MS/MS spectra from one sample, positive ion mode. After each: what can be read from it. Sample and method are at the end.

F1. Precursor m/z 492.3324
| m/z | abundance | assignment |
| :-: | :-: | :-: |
| 104.0707 | 100 | C4H10NO2+ |
| 105.0484 | 3 |  |
| 105.0815 | 2 |  |
| 107.0858 | 2 |  |
| 116.0742 | 4 |  |
| 161.1313 | 7 | C12H17+ |
| 175.1438 | 3 |  |
| 221.2070 | 2 |  |
| 273.2224 | 9 | C19H29O+ |
| 383.2876 | 5 |  |
| 384.3078 | 3 |  |
| 395.2998 | 6 |  |
| 412.3238 | 15 |  |
| 413.3271 | 10 |  |
| 414.3395 | 2 |  |
| 435.2032 | 3 |  |
| 443.3192 | 25 |  |
| 444.3222 | 4 |  |
| 472.3362 | 6 |  |
| 473.3208 | 2 |  |
| 490.2504 | 2 |  |
| 492.3330 | 42 | precursor |
Annotation: Tentative composition C28H46NO6+. Likely class: Steroids and steroid derivatives. Elutes at 185 s.

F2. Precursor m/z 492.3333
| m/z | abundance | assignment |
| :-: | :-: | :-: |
| 104.0707 | 100 | C4H10NO2+ |
| 118.0727 | 4 |  |
| 126.0904 | 4 |  |
| 161.1337 | 8 |  |
| 177.0841 | 5 |  |
| 211.1209 | 3 |  |
| 263.1014 | 4 |  |
| 273.2219 | 10 | C19H29O+ |
| 327.1671 | 3 |  |
| 357.1357 | 3 |  |
| 372.1822 | 4 |  |
| 387.1458 | 4 |  |
| 412.3241 | 10 |  |
| 413.3267 | 13 |  |
| 439.3048 | 4 |  |
| 443.3207 | 13 |  |
| 457.1870 | 3 |  |
| 461.3202 | 3 |  |
| 472.3380 | 4 |  |
| 475.3077 | 4 |  |
| 489.3069 | 4 |  |
| 492.3317 | 28 | precursor |
Annotation: Tentative composition C28H46NO6+. Elutes at 183 s.

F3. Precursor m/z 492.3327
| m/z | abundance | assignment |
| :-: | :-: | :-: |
| 104.0705 | 100 | C4H10NO2+ |
| 105.0714 | 7 |  |
| 412.3248 | 3 |  |
| 430.3302 | 4 |  |
| 492.3347 | 27 |  |
Annotation: Tentative composition C28H46NO6+. A better scan would help confirm this. Elutes at 187 s.

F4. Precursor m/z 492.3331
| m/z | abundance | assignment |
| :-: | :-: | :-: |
| 104.0707 | 100 | C4H10NO2+ |
| 105.0753 | 8 |  |
| 107.0565 | 5 |  |
| 123.0438 | 5 | C7H7O2+ |
| 165.0945 | 4 |  |
| 189.1240 | 4 |  |
| 246.9215 | 4 |  |
| 273.2247 | 10 |  |
| 285.1816 | 5 |  |
| 318.1505 | 4 |  |
| 329.0783 | 4 |  |
| 329.1362 | 5 |  |
| 349.1627 | 4 |  |
| 366.0588 | 5 |  |
| 368.1097 | 5 |  |
| 372.2744 | 5 | C20H38NO5+ |
| 375.1328 | 4 |  |
| 430.3432 | 6 |  |
| 457.1688 | 4 |  |
| 474.1867 | 4 |  |
| 474.3697 | 4 |  |
| 489.2763 | 5 |  |
Annotation: Tentative composition C28H46NO6+. Likely class: Steroids and steroid derivatives. Elutes at 186 s.

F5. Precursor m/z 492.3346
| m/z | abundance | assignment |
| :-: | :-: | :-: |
| 104.0706 | 100 | C4H10NO2+ |
| 105.0746 | 8 |  |
| 107.0854 | 3 |  |
| 135.0806 | 5 | C9H11O+ |
| 147.1183 | 3 |  |
| 159.1167 | 5 | C12H15+ |
| 161.1338 | 7 |  |
| 193.1560 | 3 |  |
| 239.0108 | 3 |  |
| 255.2108 | 5 | C19H27+ |
| 273.2227 | 19 | C19H29O+ |
| 383.2921 | 5 | C26H39O2+ |
| 395.3010 | 4 |  |
| 412.3219 | 20 | C27H42NO2+ |
| 413.3202 | 5 |  |
| 430.3353 | 4 |  |
| 443.3239 | 12 |  |
| 444.3243 | 9 |  |
| 445.3336 | 4 |  |
| 472.3481 | 3 |  |
| 490.3499 | 6 |  |
| 492.3338 | 29 | precursor |
Annotation: Tentative composition C28H46NO6+. A better scan would help confirm this. Elutes at 184 s.

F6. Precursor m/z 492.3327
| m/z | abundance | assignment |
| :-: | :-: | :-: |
| 104.0708 | 100 | C4H10NO2+ |
| 105.0733 | 6 |  |
| 109.1010 | 3 |  |
| 117.0728 | 3 |  |
| 123.0428 | 3 |  |
| 131.1015 | 3 |  |
| 135.0807 | 8 | C9H11O+ |
| 149.0959 | 4 |  |
| 161.1356 | 14 |  |
| 204.1148 | 3 |  |
| 273.2192 | 12 | C19H29O+ |
| 274.2273 | 6 |  |
| 395.2910 | 5 |  |
| 403.2044 | 4 |  |
| 412.3213 | 22 | C27H42NO2+ |
| 413.3263 | 15 |  |
| 443.3185 | 18 |  |
| 444.3179 | 10 |  |
| 459.2968 | 3 |  |
| 472.3402 | 8 |  |
| 490.3588 | 3 |  |
| 492.3290 | 15 | precursor |
Annotation: Tentative composition C28H46NO6+. A better scan would help confirm this. Elutes at 184 s.

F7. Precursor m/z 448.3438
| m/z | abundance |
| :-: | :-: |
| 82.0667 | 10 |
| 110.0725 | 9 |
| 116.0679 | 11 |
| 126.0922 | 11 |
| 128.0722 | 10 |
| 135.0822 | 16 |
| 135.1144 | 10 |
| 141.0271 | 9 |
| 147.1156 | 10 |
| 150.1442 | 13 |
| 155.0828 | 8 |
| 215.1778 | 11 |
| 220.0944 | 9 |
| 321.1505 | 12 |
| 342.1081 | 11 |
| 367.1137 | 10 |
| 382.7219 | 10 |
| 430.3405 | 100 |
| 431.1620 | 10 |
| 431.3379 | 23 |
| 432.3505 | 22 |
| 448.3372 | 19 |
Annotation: Ion formula C27H46NO4+; adduct and structure open. A better scan would help confirm this. Much of the strong signal is not assigned to this ion. Elutes at 173 s.

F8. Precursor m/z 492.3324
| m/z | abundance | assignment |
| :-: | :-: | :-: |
| 104.0704 | 100 | C4H10NO2+ |
| 105.0750 | 3 |  |
| 161.1331 | 2 |  |
| 412.3297 | 2 |  |
| 430.3321 | 2 |  |
| 490.3546 | 4 |  |
| 492.3340 | 31 | precursor |
Annotation: Tentative composition C28H46NO6+. A better scan would help confirm this. Elutes at 188 s.
